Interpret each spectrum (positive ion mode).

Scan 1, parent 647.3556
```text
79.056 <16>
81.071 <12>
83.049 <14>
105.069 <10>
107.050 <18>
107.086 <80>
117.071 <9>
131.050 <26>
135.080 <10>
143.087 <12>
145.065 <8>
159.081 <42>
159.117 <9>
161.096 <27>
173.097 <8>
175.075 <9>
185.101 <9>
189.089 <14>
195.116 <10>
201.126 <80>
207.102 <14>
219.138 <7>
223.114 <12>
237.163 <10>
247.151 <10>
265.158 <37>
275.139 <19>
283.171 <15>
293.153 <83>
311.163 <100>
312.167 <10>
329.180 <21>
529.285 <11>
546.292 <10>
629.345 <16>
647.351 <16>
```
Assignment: Ion formula probably C39H51O8+. RT = 11.8 min.
Peak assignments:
  647.351 precursor
  629.345 C39H49O7+ (loss of H2O)
  311.163 C20H23O3+
  293.153 C20H21O2+
  265.158 C19H21O+
  237.163 C18H21+
  219.138 C14H19O2+
  207.102 C12H15O3+
  201.126 C14H17O+
  195.116 C15H15+
  189.089 C12H13O2+
  175.075 C11H11O2+
  161.096 C11H13O+
  159.117 C12H15+
  159.081 C11H11O+
  135.080 C9H11O+
  131.050 C9H7O+
  107.086 C8H11+
  107.050 C7H7O+
  105.069 C8H9+
  83.049 C5H7O+

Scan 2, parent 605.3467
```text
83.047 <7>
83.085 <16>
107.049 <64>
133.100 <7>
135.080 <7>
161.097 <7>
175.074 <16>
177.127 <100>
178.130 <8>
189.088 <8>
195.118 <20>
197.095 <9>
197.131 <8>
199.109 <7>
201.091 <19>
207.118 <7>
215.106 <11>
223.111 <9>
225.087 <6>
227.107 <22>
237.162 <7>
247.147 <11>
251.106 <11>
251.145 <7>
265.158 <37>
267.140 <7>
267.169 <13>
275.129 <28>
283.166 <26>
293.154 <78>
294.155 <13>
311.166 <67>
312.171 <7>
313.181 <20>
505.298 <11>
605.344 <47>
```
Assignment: Ion formula probably C37H49O7+. RT = 11.8 min.
Peak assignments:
  605.344 precursor
  313.181 C20H25O3+
  293.154 C20H21O2+
  265.158 C19H21O+
  251.106 C17H15O2+
  247.147 C19H19+
  237.162 C18H21+
  227.107 C15H15O2+
  223.111 C16H15O+
  215.106 C14H15O2+
  201.091 C13H13O2+
  197.131 C15H17+
  197.095 C14H13O+
  177.127 C12H17O+
  175.074 C11H11O2+
  135.080 C9H11O+
  107.049 C7H7O+
  83.085 C6H11+

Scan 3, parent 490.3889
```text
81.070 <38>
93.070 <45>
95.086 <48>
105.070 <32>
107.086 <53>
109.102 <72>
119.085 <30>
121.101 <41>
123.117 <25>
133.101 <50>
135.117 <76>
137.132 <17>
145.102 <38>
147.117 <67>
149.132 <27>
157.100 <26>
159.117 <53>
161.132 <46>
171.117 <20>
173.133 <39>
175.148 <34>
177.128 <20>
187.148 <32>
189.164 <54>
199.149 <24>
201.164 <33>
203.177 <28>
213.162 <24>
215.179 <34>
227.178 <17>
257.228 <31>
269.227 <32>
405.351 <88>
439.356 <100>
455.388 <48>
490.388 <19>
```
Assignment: C30H52NO4+; most likely C30H48O4 as [M+NH4]+. No structure assigned. Class: Prenol lipids. RT = 12.2 min.
Peak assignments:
  490.388 precursor
  269.227 C20H29+
  227.178 C17H23+
  215.179 C16H23+
  213.162 C16H21+
  201.164 C15H21+
  189.164 C14H21+
  187.148 C14H19+
  177.128 C12H17O+
  175.148 C13H19+
  173.133 C13H17+
  171.117 C13H15+
  161.132 C12H17+
  159.117 C12H15+
  157.100 C12H13+
  149.132 C11H17+
  137.132 C10H17+
  135.117 C10H15+
  123.117 C9H15+
  119.085 C9H11+
  107.086 C8H11+
  105.070 C8H9+
  95.086 C7H11+
  93.070 C7H9+
  81.070 C6H9+

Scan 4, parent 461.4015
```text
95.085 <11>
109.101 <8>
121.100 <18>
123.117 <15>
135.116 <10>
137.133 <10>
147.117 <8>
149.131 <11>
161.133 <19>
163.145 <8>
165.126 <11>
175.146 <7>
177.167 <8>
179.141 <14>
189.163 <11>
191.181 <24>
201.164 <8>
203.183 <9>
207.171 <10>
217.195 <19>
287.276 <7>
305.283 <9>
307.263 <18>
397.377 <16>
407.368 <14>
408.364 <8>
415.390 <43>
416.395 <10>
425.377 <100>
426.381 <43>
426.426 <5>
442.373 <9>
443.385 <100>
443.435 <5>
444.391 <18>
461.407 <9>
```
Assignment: C30H53O3+; most likely C30H52O3 as [M+H]+. No structure assigned. RT = 11.9 min.
Peak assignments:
  443.385 C30H51O2+ (loss of H2O)
  425.377 C30H49O+ (loss of 2 H2O)
  415.390 C29H51O+ (loss of CH2O2)
  407.368 C30H47+ (loss of 3 H2O)
  307.263 C20H35O2+ (loss of C10H18O)
  305.283 C21H37O+ (loss of C9H16O2)
  217.195 C16H25+
  201.164 C15H21+
  189.163 C14H21+
  165.126 C11H17O+
  161.133 C12H17+
  149.131 C11H17+
  147.117 C11H15+
  137.133 C10H17+
  135.116 C10H15+
  123.117 C9H15+
  109.101 C8H13+
  95.085 C7H11+

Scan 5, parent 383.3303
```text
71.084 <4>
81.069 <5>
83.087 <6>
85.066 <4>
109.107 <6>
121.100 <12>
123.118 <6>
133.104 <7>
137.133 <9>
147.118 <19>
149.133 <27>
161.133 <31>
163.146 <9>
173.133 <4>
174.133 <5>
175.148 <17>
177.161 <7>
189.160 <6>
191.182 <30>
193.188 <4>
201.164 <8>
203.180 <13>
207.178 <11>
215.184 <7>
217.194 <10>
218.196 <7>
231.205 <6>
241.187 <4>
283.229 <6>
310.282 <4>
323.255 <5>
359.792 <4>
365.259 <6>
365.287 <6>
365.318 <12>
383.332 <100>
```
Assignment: Ion formula probably C27H43O+. A better scan would help confirm this. RT = 12.2 min

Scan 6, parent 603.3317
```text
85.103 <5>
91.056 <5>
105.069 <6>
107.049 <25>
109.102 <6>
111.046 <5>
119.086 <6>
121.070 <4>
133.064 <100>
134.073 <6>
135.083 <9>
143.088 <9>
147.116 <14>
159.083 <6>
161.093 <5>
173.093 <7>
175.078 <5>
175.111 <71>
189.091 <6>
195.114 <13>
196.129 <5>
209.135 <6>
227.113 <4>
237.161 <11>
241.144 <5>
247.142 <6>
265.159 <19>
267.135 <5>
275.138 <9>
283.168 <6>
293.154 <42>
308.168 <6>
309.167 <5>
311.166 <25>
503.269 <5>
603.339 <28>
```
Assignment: Fragments with one fitting formula: 147.116 C11H15+, 119.086 C9H11+, 107.049 C7H7O+, 105.069 C8H9+. RT = 12.2 min

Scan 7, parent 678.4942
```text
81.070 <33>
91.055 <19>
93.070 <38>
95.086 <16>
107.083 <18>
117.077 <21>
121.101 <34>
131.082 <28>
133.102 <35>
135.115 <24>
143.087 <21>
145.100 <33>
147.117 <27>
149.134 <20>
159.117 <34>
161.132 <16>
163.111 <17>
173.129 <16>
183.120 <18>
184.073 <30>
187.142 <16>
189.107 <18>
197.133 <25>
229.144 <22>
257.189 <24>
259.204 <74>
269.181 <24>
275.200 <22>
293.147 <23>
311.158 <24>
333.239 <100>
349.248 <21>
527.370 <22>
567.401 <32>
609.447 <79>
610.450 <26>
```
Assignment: Fragments with one fitting formula: 161.132 C12H17+, 147.117 C11H15+, 95.086 C7H11+, 93.070 C7H9+, 81.070 C6H9+. RT = 11.7 min

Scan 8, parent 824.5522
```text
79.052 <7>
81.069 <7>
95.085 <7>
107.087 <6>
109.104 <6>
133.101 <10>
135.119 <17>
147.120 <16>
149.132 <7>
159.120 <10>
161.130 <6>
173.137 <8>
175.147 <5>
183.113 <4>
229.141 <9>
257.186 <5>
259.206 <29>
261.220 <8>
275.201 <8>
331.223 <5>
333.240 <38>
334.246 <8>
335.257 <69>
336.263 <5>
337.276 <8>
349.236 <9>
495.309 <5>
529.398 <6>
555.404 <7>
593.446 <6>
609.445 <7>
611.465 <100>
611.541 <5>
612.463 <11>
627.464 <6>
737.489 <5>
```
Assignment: Fragments with one fitting formula: 149.132 C11H17+, 95.085 C7H11+, 81.069 C6H9+. RT = 12.2 min

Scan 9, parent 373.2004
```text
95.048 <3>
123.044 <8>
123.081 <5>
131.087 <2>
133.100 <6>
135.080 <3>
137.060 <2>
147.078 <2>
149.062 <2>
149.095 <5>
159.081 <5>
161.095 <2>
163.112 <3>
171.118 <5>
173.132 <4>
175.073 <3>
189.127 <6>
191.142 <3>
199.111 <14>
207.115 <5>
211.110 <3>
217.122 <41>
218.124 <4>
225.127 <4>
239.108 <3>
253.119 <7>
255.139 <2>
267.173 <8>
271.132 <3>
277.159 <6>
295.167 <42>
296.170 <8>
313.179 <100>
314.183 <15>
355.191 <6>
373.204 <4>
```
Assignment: C22H29O5+; most likely C22H28O5 as [M+H]+. No structure assigned. RT = 12.0 min.
Peak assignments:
  373.204 precursor
  355.191 C22H27O4+ (loss of H2O)
  313.179 C20H25O3+ (loss of C2H4O2)
  295.167 C20H23O2+ (loss of C2H6O3)
  277.159 C20H21O+ (loss of C2H8O4)
  267.173 C19H23O+ (loss of C3H6O4)
  225.127 C16H17O+ (loss of C6H12O4)
  217.122 C14H17O2+ (loss of C8H12O3)
  207.115 C16H15+ (loss of C6H14O5)
  199.111 C14H15O+ (loss of C8H14O4)
  189.127 C13H17O+ (loss of C9H12O4)
  173.132 C13H17+
  149.095 C10H13O+
  123.081 C8H11O+
  123.044 C7H7O2+

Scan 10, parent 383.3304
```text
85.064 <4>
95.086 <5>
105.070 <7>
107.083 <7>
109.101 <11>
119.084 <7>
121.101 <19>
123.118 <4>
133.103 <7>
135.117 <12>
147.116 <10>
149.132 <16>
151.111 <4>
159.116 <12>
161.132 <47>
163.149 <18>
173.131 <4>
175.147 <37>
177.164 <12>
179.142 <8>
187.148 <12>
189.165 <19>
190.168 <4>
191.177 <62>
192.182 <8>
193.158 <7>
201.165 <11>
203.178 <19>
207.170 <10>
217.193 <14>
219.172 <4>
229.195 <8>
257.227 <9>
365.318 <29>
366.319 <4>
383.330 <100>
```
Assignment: Ion formula C27H43O+; adduct and structure open. RT = 11.6 min.
Peak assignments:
  383.330 precursor
  365.318 C27H41+ (loss of H2O)
  257.227 C19H29+ (loss of C8H14O)
  229.195 C17H25+ (loss of C10H18O)
  217.193 C16H25+ (loss of C11H18O)
  203.178 C15H23+ (loss of C12H20O)
  193.158 C13H21O+ (loss of C14H22)
  187.148 C14H19+ (loss of C13H24O)
  179.142 C12H19O+
  177.164 C13H21+
  175.147 C13H19+
  173.131 C13H17+
  161.132 C12H17+
  159.116 C12H15+
  151.111 C10H15O+
  149.132 C11H17+
  147.116 C11H15+
  109.101 C8H13+
  105.070 C8H9+
  95.086 C7H11+
  85.064 C5H9O+

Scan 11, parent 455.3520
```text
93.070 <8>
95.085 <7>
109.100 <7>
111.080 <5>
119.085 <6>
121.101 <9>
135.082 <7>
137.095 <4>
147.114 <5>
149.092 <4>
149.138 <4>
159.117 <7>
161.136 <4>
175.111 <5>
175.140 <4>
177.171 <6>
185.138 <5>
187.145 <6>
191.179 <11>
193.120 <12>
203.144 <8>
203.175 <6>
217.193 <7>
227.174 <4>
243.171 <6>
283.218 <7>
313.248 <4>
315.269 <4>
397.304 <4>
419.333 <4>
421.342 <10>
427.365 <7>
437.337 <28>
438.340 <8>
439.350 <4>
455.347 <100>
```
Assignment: Ion formula C30H47O3+; adduct and structure open. A better scan would help confirm this. RT = 11.6 min

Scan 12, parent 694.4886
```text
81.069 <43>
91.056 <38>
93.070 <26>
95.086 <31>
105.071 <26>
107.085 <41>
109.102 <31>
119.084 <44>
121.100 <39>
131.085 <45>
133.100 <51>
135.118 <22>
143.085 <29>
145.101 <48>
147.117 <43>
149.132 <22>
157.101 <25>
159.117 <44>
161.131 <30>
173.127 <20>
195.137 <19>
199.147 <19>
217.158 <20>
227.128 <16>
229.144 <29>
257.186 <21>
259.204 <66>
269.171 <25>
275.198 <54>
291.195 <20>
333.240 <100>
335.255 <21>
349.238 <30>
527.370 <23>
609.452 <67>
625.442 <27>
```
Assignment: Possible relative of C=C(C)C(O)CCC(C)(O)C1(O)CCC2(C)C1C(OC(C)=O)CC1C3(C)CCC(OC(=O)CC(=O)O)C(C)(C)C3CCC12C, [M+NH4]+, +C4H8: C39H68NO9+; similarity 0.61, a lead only. Candidate ion formulas, none certain: C39H68NO9+, score 0.54. If right, neutral C39H67NO9, [M+H]+. Under C39H68NO9+: assigned ions: 349.238 C21H33O4+, 333.240 C21H33O3+, 291.195 C18H27O3+, 275.198 C18H27O2+, 259.204 C18H27O+, 227.128 C12H19O4+, 217.158 C15H21O+, 199.147 C15H19+, 195.137 C12H19O2+, 161.131 C12H17+, 159.117 C12H15+, 157.101 C12H13+, 149.132 C11H17+, 145.101 C11H13+, 143.085 C11H11+, 131.085 C10H11+, 119.084 C9H11+, 107.085 C8H11+, 95.086 C7H11+, 93.070 C7H9+, 81.069 C6H9+. RT = 11.7 min

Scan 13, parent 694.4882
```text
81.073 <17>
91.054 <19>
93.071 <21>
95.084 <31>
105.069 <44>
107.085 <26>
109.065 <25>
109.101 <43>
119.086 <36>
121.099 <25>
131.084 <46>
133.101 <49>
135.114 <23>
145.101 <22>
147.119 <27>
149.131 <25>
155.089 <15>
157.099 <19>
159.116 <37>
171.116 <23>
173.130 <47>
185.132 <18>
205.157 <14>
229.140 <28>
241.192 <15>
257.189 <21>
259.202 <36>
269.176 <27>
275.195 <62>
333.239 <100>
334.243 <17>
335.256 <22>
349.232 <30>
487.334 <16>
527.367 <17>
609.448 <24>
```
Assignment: Ion formula probably C39H68NO9+. This ion alone may not settle the call. RT = 11.7 min.
Peak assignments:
  335.256 C21H35O3+
  333.239 C21H33O3+
  269.176 C18H23NO+•
  257.189 C18H25O+
  205.157 C14H21O+
  185.132 C14H17+
  171.116 C13H15+
  159.116 C12H15+
  149.131 C11H17+
  145.101 C11H13+
  131.084 C10H11+
  109.101 C8H13+
  109.065 C7H9O+
  107.085 C8H11+
  105.069 C8H9+
  95.084 C7H11+
  91.054 C7H7+

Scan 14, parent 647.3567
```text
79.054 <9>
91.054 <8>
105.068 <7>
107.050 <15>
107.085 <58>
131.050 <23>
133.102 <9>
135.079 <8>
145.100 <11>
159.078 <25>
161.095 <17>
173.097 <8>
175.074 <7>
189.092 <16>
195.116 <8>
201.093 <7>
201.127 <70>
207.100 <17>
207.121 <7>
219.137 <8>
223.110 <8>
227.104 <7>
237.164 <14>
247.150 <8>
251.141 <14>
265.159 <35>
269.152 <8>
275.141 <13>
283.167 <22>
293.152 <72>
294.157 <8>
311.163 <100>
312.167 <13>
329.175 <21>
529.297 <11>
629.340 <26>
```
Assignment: Ion formula probably C39H51O8+. RT = 11.8 min.
Peak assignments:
  329.175 C20H25O4+
  311.163 C20H23O3+
  293.152 C20H21O2+
  283.167 C19H23O2+
  275.141 C20H19O+
  269.152 C18H21O2+
  265.159 C19H21O+
  251.141 C18H19O+
  237.164 C18H21+
  223.110 C16H15O+
  219.137 C14H19O2+
  207.121 C9H19O5+
  207.100 C12H15O3+
  201.127 C14H17O+
  195.116 C15H15+
  161.095 C11H13O+
  145.100 C11H13+
  135.079 C9H11O+
  131.050 C9H7O+
  107.085 C8H11+
  91.054 C7H7+
  79.054 C6H7+

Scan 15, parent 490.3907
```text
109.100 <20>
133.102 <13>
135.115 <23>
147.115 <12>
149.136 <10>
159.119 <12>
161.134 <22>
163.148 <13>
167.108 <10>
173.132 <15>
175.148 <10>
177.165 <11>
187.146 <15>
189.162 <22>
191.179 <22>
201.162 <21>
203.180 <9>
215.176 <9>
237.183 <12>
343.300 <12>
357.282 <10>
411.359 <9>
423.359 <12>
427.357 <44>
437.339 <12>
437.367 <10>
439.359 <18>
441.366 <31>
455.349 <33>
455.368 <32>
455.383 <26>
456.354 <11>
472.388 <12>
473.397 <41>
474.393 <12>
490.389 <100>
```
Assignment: Ion formula C30H52NO4+; adduct and structure open. A better scan would help confirm this. RT = 11.8 min

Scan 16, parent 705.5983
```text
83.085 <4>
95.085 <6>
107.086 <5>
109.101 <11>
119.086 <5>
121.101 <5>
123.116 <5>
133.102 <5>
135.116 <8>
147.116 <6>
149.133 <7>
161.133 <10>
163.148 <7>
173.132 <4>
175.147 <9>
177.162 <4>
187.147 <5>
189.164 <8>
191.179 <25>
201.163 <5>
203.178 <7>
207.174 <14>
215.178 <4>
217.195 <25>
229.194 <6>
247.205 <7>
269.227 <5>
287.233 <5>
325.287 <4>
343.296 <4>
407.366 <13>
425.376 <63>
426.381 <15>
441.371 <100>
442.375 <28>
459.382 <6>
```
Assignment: Fragments with one fitting formula: 163.148 C12H19+, 149.133 C11H17+, 147.116 C11H15+, 135.116 C10H15+, 123.116 C9H15+, 109.101 C8H13+, 95.085 C7H11+. RT = 11.8 min

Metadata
Source given for the study: eudicotyledons
Instrument: Maxis II q-TOF
Study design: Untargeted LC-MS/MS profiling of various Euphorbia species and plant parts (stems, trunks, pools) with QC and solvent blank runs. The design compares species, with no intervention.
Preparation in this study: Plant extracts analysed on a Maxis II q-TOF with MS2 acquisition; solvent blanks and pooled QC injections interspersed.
Study: Various plant parts
MassIVE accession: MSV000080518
